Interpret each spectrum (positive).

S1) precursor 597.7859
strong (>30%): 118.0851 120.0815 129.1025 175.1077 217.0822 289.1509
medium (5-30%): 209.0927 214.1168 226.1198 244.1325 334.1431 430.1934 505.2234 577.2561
Fragments with one fitting formula: 129.1025 C6H13N2O+, 120.0815 C8H10N+. Often a marker: 120.0815 (phenylalanine immonium); isomers are possible. Retention time: 3.2 min.

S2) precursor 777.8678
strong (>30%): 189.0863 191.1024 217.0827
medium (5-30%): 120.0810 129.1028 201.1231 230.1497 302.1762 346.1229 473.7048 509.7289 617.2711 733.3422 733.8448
Fragments with one fitting formula: 129.1028 C6H13N2O+, 120.0810 C8H10N+. Often a marker: 120.0810 (phenylalanine immonium); isomers are possible. Retention time: 3.2 min.

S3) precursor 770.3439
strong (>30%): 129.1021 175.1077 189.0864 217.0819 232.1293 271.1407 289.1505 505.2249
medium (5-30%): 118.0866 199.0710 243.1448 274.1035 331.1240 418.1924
Fragments with one fitting formula: 129.1021 C6H13N2O+, 118.0866 C5H12NO2+. Retention time: 3.2 min.

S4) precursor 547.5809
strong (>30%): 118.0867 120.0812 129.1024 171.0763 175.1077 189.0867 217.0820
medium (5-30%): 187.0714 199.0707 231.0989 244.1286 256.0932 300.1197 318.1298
Fragments with one fitting formula: 171.0763 C7H11N2O3+, 129.1024 C6H13N2O+, 120.0812 C8H10N+, 118.0867 C5H12NO2+. Often a marker: 120.0812 (phenylalanine immonium); isomers are possible. Retention time: 3.1 min.

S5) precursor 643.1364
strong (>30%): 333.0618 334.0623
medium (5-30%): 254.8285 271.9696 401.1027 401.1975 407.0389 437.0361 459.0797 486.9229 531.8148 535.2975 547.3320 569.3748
Ion formula probably C24H28N8NaO8S2+. This scan alone may not settle the call. (p = 0.78). Retention time: 3.8 min.
Peaks:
  401.1975 C22H23N7O+•

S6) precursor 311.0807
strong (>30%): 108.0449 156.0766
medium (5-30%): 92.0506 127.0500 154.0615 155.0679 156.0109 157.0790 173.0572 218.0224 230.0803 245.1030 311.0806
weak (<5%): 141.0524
[M+H]+ of C12H14N4O4S, probably Sulfadimethoxine, COc1cc(NS(=O)(=O)c2ccc(N)cc2)nc(OC)n1. Class: Benzene and substituted derivatives. (p = 0.78). Retention time: 3.8 min.
Peaks:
  108.0449 C6H6NO+
  127.0500 C5H7N2O2+ (loss of C7H8N2O2S)
  154.0615 C6H8N3O2+ (*Nc1cc(OC)nc(OC)n1)
  156.0109 C6H6NO2S+ (*S(=O)(=O)c1ccc(N)cc1)
  156.0766 C6H10N3O2+ (*Nc1cc(OC)nc(OC)n1)
  218.0224 C6H8N3O4S+ (*S(=O)(=O)Nc1cc(OC)nc(OC)n1)
  245.1030 C12H13N4O2+ (loss of H2O2S)
  311.0806 C12H15N4O4S+ precursor
Ranked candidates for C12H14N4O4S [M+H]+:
  Sulfadimethoxine, COc1cc(NS(=O)(=O)c2ccc(N)cc2)nc(OC)n1: 78%
  sulphamoprine, COc1cc(OC)nc(NS(=O)(=O)c2ccc(N)cc2)n1: 9%
  Sulfadoxine, COc1ncnc(NS(=O)(=O)c2ccc(N)cc2)c1OC: 5%
  none of these: 8%

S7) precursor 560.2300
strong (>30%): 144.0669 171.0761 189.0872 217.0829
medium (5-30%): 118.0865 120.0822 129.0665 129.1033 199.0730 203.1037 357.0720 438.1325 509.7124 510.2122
Fragments with one fitting formula: 171.0761 C7H11N2O3+, 129.0665 C5H9N2O2+, 118.0865 C5H12NO2+. Retention time: 3.1 min.

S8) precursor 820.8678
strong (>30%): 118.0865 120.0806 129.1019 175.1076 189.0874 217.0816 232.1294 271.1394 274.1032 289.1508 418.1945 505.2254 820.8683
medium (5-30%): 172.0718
Fragments with one fitting formula: 172.0718 C6H10N3O3+, 120.0806 C8H10N+, 118.0865 C5H12NO2+. Often a marker: 120.0806 (phenylalanine immonium); isomers are possible. Retention time: 3.2 min.

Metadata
Organism: Mus musculus
Instrument: impact
Run details: material: caecum tissue; health: colorectal cancer; extract: methanol-water (1:1); method: C18 RP-UHPLC, Bruker Maxis Impact, positive ESI
Data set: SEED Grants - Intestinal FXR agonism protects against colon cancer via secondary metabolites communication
